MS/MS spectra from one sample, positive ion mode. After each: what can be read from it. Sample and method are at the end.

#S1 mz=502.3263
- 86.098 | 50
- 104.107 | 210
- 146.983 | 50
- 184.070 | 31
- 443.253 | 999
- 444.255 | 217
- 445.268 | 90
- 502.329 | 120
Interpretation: C24H50NNaO6P+; most likely C24H50NO6P as [M+Na]+. No structure assigned. (p = 0.99). Observed at 407 s.
Assigned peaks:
- m/z 502.329 C24H50NNaO6P+ (precursor)
- m/z 443.253 C21H41NaO6P+ (C3H9N lost)
- m/z 104.107 C5H14NO+

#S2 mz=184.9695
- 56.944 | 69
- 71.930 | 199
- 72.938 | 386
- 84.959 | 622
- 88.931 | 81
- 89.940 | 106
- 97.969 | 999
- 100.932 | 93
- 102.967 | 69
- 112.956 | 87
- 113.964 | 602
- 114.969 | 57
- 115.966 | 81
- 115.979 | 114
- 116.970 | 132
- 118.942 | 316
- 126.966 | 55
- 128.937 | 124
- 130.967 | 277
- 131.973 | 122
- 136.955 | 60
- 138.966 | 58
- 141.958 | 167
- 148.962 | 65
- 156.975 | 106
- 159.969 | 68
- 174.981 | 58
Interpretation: Reads as inorganic or metal-containing ion. (p = 0.80). Observed at 11 s.

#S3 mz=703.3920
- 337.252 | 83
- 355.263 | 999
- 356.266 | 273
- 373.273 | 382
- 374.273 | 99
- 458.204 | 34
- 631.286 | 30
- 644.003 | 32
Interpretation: Ion formula probably C35H59O14+. (p = 0.61). Observed at 289 s.
Assigned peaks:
- m/z 373.273 C24H37O3+
- m/z 355.263 C24H35O2+

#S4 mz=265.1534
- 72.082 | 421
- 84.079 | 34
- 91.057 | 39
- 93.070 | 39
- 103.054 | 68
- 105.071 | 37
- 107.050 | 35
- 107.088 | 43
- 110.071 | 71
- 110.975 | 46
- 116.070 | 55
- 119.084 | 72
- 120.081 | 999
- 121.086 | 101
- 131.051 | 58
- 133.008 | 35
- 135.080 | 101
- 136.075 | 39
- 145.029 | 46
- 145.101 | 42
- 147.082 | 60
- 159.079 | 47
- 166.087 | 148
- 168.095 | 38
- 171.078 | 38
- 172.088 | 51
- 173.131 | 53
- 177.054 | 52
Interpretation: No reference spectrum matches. No formula scored well. By mass alone: 120.081 C8H10N+, 103.054 C8H7+. Possible markers: 120.081 (phenylalanine immonium). Observed at 154 s.

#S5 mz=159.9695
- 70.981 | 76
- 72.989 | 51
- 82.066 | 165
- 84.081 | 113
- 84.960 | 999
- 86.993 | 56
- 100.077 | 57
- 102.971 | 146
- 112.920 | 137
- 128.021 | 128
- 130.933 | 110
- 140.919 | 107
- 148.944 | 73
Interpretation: Reads as inorganic or metal-containing ion. (p = 0.80). Observed at 13 s.

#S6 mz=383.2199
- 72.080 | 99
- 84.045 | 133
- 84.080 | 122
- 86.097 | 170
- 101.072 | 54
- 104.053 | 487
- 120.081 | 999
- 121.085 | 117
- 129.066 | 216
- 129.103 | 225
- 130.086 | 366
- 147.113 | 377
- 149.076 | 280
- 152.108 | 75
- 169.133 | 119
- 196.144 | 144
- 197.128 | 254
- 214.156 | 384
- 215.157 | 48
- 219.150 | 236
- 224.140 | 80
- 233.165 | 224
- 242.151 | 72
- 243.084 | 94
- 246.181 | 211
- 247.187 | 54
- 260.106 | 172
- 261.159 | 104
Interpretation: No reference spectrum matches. No formula scored well. By mass alone: 147.113 C6H15N2O2+, 130.086 C6H12NO2+, 129.066 C5H9N2O2+, 120.081 C8H10N+, 72.080 C4H10N+. Possible markers: 120.081 (phenylalanine immonium). Observed at 197 s.

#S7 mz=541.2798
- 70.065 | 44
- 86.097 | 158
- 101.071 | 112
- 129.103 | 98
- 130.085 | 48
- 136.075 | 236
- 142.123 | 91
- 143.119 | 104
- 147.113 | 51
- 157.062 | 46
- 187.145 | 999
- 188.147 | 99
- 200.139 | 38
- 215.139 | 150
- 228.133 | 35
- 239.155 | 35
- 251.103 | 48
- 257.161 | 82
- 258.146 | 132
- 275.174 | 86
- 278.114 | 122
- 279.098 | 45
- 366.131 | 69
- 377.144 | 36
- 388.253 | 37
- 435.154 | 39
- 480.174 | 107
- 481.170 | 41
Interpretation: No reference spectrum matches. No formula scored well. By mass alone: 147.113 C6H15N2O2+, 142.123 C8H16NO+, 101.071 C4H9N2O+, 86.097 C5H12N+. Possible markers: 86.097 (leucine or isoleucine immonium). Observed at 176 s.

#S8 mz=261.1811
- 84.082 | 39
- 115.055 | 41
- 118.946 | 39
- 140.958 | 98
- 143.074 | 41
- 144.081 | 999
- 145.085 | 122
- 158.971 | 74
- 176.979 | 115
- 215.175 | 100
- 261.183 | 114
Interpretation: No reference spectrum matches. Ranked ion formulas (unconfirmed): C12H25N2O4+, score 0.66. The first would be C12H24N2O4 as [M+H]+. If C12H25N2O4+: assigned ions: 215.175 C11H23N2O2+, 144.081 C10H10N+, 115.055 C9H7+. Observed at 98 s.

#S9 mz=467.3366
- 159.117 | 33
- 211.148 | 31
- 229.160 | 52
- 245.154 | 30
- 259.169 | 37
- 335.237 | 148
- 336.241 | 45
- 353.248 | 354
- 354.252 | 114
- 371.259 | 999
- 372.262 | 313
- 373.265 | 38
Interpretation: C27H47O6+; most likely C27H46O6 as [M+H]+. No structure assigned. (p = 0.79). Observed at 317 s.
Assigned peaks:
- m/z 371.259 C24H35O3+ (C3H12O3 lost)
- m/z 353.248 C24H33O2+ (C3H14O4 lost)
- m/z 335.237 C24H31O+ (C3H16O5 lost)

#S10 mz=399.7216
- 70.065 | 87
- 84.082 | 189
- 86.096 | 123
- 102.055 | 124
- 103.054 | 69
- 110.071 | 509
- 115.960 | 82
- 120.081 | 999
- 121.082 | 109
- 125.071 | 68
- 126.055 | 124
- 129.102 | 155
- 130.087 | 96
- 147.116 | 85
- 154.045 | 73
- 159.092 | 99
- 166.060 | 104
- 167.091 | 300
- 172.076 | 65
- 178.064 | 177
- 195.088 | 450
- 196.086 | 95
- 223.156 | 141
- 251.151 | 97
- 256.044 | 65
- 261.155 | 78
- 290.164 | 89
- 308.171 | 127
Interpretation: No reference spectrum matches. No formula scored well. By mass alone: 159.092 C10H11N2+, 147.116 C11H15+, 129.102 C6H13N2O+, 126.055 C6H8NO2+, 125.071 C6H9N2O+, 120.081 C8H10N+, 110.071 C5H8N3+, 102.055 C4H8NO2+, 70.065 C4H8N+. Possible markers: 120.081 (phenylalanine immonium), 110.071 (histidine immonium). Observed at 199 s.

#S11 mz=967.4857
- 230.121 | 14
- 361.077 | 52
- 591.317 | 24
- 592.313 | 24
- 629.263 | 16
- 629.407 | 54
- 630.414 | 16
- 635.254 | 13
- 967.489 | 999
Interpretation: Ion formula probably C47H76NaO19+. (p = 0.69). Observed at 253 s.
Structure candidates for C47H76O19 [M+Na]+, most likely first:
- Kudzusaponin SA2, CC1(C)CC2C3=CCC4C5(C)CCC(OC6OC(C(=O)O)C(O)C(O)C6OC6OC(CO)C(O)C(O)C6O)C(C)(CO)C5CCC4(C)C3(C)CCC2(C)C(OC2OCC(O)C(O)C2O)C1O: 22%
- CC1(C)CC2C3=CCC4C5(C)CCC(OC6OC(C(=O)O)C(O)C(O)C6OC6OC(CO)C(O)C(O)C6O)C(C)(CO)C5CCC4(C)C3(C)CCC2(C)C(O)C1OC1OCC(O)C(O)C1O: 4%
- none of these: 74%
Assigned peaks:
- m/z 967.489 C47H76NaO19+ (precursor)
- m/z 630.414 C37H58O8+•
- m/z 629.407 C37H57O8+
- m/z 629.263 C24H46NaO17+
- m/z 591.317 C32H47O10+
- m/z 361.077 C14H17O11+

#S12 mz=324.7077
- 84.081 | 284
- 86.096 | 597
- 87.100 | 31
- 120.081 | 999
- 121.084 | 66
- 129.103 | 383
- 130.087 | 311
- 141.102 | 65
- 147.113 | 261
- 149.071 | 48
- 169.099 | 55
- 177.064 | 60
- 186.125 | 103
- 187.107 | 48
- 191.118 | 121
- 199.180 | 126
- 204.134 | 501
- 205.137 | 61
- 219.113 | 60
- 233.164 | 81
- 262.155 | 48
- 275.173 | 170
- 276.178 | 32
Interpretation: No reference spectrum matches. No formula scored well. By mass alone: 120.081 C8H10N+, 86.096 C5H12N+, 84.081 C5H10N+. Possible markers: 120.081 (phenylalanine immonium), 86.096 (leucine or isoleucine immonium), 84.081 (lysine or pipecolate immonium). Observed at 187 s.

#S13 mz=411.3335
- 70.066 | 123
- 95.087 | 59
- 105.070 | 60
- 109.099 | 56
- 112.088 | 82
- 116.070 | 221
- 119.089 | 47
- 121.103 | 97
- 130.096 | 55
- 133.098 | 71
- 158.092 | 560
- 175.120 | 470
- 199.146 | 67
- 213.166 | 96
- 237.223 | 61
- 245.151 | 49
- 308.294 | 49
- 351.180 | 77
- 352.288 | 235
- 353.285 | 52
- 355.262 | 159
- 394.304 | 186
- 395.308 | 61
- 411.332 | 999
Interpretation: C22H43N4O3+; most likely C22H42N4O3 as [M+H]+. No structure assigned. This scan alone may not settle the call. (p = 0.92). Observed at 357 s.
Assigned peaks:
- m/z 411.332 C22H43N4O3+ (precursor)
- m/z 308.294 C20H38NO+ (C2H5N3O2 lost)
- m/z 237.223 C16H29O+ (C6H14N4O2 lost)
- m/z 175.120 C6H15N4O2+
- m/z 158.092 C6H12N3O2+
- m/z 133.098 C5H13N2O2+
- m/z 116.070 C5H10NO2+
- m/z 112.088 C5H10N3+
- m/z 105.070 C8H9+
- m/z 70.066 C4H8N+

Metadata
Sample origin: Acinonyx jubatus
Instrument: maXis
Preparation in this study: Dried feces extracted with methanol-water (1:1); sulfadimethoxine internal standard; C18 reverse-phase UHPLC with Bruker maXis Impact HD, positive ESI, data-dependent MS/MS.
Method: C18 positive ESI maXis
Time: DAY 74
Health: healthy
Material: feces
Project: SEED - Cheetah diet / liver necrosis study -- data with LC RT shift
